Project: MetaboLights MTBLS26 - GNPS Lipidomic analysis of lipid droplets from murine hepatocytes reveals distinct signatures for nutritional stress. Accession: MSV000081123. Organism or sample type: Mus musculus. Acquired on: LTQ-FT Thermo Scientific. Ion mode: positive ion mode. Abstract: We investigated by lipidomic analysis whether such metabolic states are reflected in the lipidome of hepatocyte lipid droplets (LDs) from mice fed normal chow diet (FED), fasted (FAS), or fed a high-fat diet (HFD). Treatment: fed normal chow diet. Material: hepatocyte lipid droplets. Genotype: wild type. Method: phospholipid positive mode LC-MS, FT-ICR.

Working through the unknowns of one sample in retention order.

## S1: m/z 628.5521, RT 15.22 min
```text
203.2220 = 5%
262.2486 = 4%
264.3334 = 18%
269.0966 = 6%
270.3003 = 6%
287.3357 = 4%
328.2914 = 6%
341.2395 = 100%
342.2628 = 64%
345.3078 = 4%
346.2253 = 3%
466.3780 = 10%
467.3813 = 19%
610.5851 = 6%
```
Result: Ion formula probably C37H74NO6+. Much of the strong signal is not assigned to this ion.

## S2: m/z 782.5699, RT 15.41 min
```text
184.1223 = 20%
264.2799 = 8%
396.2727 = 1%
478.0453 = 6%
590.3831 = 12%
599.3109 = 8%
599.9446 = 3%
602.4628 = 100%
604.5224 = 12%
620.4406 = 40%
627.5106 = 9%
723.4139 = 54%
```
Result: Ion formula probably C44H81NO8P+.

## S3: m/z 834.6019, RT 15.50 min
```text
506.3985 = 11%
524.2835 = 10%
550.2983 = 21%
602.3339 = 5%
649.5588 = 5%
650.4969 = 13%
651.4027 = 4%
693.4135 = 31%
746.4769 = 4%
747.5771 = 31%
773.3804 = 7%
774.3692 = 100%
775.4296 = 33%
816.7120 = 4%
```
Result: Ion formula probably C48H85NO8P+. Much of the strong signal is not assigned to this ion.

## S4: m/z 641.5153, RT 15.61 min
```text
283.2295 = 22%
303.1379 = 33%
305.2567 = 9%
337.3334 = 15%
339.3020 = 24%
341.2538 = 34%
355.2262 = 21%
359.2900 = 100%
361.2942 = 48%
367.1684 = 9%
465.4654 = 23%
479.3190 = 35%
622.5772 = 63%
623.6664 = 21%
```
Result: Ion formula probably C41H69O5+. Another ion of the same compound would help confirm this. Much of the strong signal is not assigned to this ion.

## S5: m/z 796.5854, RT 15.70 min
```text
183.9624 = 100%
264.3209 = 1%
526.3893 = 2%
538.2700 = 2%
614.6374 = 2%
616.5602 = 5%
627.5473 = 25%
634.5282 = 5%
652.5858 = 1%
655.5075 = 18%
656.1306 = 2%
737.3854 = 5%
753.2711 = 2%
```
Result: Ion formula probably C45H83NO8P+. A better scan would help confirm this. Confidence 0.67.
Annotated peaks: 183.9624 C2H3NO7P+ | 627.5473 C38H76O4P+ | 655.5075 C38H72O6P+

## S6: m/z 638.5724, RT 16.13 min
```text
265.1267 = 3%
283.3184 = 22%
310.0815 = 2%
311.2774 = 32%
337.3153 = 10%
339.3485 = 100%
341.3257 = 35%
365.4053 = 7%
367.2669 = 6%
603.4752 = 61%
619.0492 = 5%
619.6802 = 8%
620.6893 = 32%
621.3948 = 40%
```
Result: Ion formula probably C39H76NO5+. A better scan would help confirm this. Much of the strong signal is not assigned to this ion.

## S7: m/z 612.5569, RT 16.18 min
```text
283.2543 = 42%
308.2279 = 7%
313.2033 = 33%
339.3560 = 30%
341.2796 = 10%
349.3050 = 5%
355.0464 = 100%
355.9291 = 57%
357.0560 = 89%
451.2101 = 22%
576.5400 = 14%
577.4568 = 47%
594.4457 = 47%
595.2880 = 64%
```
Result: Ion formula probably C37H74NO5+. A better scan would help confirm this. Much of the strong signal is not assigned to this ion.

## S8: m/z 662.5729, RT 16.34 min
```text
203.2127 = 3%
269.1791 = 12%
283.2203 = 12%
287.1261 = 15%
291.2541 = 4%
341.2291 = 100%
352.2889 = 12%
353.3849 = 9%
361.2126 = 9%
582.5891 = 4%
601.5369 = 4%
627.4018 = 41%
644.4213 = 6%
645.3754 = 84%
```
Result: Ion formula probably C41H76NO5+. A better scan would help confirm this. Much of the strong signal is not assigned to this ion.

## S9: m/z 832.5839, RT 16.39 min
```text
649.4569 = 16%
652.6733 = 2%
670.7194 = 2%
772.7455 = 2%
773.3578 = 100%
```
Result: Ion formula probably C46H84NNaO8P+. Another ion of the same compound would help confirm this. Much of the strong signal is not assigned to this ion.

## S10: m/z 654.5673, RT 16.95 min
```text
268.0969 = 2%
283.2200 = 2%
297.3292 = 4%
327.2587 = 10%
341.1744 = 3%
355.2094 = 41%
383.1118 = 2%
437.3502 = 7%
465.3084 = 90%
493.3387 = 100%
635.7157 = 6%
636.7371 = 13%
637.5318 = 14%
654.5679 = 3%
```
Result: Ion formula probably C39H76NO6+. A better scan would help confirm this. Much of the strong signal is not assigned to this ion.

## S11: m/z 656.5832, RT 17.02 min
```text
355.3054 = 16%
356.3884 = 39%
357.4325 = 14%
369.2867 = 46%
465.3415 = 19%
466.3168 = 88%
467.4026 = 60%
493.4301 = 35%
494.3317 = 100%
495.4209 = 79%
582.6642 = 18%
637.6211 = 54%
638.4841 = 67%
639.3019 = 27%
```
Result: Ion formula probably C39H78NO6+. Much of the strong signal is not assigned to this ion.

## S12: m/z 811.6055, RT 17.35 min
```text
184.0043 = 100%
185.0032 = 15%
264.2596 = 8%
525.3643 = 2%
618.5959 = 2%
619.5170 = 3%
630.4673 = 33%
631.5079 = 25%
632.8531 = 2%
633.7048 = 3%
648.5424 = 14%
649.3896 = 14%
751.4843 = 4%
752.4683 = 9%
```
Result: A weak lead: PC 38:4, C46H84NO8P, [M+H]+. The selected precursor is its M+1 isotope peak. Confidence 0.53.

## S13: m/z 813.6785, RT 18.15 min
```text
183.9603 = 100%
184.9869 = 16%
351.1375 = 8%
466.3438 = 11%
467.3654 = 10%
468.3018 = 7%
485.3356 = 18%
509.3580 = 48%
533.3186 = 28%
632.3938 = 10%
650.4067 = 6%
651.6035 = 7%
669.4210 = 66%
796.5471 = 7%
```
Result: Ion formula probably C51H90NO6+. The selected precursor is its M+1 isotope peak.

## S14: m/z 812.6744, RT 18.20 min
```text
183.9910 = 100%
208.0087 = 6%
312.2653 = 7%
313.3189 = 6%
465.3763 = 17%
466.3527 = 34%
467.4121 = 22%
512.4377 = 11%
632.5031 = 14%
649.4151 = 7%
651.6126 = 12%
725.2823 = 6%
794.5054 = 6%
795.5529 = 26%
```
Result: Ion formula probably C51H90NO6+. Much of the strong signal is not assigned to this ion.

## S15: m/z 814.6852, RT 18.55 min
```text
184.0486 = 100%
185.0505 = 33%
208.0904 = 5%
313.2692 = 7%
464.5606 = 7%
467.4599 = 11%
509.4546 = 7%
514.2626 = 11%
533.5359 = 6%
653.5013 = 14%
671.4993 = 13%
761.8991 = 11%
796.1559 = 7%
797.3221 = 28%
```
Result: Ion formula probably C51H90NO6+. The selected precursor is its M+2 isotope peak.

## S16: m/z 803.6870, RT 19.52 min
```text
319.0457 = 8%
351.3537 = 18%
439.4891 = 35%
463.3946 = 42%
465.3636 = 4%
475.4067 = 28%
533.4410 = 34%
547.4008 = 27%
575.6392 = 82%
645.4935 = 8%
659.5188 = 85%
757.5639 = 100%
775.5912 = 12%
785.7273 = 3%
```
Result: Ion formula probably C49H91N2O6+. Another ion of the same compound would help confirm this. Confidence 0.57.
Annotated peaks: 439.4891 C30H63O+ | 475.4067 C26H55N2O5+ | 547.4008 C33H55O6+ | 659.5188 C41H71O6+

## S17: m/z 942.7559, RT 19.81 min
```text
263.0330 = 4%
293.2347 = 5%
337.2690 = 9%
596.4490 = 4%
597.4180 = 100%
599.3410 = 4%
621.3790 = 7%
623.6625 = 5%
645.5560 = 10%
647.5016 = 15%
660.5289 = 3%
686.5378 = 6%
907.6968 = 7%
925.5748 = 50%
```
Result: Ion formula probably C61H100NO6+.
Annotated peaks: 597.4180 C37H57O6+ | 645.5560 C45H73O2+ | 647.5016 C43H67O4+ | 686.5378 C42H72NO6+

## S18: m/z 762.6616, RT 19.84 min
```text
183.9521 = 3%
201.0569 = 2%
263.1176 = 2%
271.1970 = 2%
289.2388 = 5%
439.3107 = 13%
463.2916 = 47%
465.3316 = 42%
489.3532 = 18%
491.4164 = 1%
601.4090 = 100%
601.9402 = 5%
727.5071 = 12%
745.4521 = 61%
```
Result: Ion formula probably C47H88NO6+. A better scan would help confirm this. Much of the strong signal is not assigned to this ion.

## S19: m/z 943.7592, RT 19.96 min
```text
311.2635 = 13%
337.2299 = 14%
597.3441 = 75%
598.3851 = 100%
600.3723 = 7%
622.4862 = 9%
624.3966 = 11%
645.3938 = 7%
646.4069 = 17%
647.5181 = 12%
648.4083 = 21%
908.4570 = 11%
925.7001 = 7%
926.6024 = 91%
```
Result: Ion formula probably C61H100NO6+. The selected precursor is its M+1 isotope peak.

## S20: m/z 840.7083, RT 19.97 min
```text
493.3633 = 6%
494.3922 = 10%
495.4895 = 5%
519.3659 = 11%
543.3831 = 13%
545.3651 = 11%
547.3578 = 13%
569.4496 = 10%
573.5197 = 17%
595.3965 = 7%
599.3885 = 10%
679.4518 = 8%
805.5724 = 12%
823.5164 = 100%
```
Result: Ion formula probably C53H94NO6+. Much of the strong signal is not assigned to this ion.

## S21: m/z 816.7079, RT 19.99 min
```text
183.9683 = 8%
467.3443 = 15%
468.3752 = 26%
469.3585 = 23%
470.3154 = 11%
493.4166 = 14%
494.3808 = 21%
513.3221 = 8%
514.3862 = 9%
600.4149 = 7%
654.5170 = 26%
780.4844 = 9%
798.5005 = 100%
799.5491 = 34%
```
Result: Ion formula probably C51H94NO6+. Much of the strong signal is not assigned to this ion.

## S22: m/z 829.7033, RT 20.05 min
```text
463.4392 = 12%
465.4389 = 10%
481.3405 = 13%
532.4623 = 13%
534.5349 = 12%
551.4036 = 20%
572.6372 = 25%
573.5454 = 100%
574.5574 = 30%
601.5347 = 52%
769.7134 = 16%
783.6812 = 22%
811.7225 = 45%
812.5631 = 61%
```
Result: Ion formula probably C51H93N2O6+. Another ion of the same compound would help confirm this. Confidence 0.53.
Annotated peaks: 465.4389 C29H57N2O2+ | 551.4036 C31H55N2O6+ | 573.5454 C35H73O5+ | 574.5574 C38H72NO2+

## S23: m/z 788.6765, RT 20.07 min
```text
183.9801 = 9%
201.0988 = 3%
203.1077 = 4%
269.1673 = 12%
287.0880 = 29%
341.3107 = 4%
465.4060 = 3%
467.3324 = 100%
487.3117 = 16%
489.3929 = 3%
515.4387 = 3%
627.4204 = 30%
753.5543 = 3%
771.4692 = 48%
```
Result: Ion formula probably C49H90NO6+. A better scan would help confirm this.

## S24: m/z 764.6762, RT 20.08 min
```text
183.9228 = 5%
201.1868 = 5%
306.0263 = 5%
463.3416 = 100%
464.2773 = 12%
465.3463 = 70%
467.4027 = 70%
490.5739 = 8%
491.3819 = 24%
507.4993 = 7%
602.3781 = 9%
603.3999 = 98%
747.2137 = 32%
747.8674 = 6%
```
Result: Ion formula probably C47H90NO6+. Much of the strong signal is not assigned to this ion.

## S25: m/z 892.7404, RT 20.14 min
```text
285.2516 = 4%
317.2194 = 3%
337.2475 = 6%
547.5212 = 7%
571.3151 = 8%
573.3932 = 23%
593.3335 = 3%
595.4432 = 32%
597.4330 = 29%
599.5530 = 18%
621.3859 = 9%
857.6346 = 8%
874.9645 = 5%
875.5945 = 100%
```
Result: Ion formula probably C57H98NO6+. Much of the strong signal is not assigned to this ion.

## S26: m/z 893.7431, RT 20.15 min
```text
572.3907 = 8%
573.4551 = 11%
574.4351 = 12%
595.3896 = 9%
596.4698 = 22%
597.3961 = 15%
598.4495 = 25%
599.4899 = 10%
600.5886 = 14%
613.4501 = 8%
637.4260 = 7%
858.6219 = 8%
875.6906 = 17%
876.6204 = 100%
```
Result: Ion formula probably C57H98NO6+. The selected precursor is its M+1 isotope peak.

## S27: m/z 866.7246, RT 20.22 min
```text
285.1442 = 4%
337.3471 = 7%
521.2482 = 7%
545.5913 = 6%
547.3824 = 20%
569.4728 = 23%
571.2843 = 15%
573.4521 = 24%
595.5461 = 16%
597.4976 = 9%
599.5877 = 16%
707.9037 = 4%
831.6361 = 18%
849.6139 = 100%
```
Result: Ion formula probably C55H96NO6+. Much of the strong signal is not assigned to this ion.

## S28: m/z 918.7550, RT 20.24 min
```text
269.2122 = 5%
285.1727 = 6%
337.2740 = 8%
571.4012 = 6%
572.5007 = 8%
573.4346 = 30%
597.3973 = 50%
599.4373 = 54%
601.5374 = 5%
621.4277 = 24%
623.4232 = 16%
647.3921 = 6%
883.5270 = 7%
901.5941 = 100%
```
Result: Ion formula probably C59H100NO6+. Much of the strong signal is not assigned to this ion.

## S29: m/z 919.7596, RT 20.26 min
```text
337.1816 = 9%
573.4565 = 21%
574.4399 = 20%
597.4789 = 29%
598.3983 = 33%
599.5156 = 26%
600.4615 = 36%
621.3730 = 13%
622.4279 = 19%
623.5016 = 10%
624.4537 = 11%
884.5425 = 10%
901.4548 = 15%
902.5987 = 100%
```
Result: Ion formula probably C59H100NO6+. The selected precursor is its M+1 isotope peak.
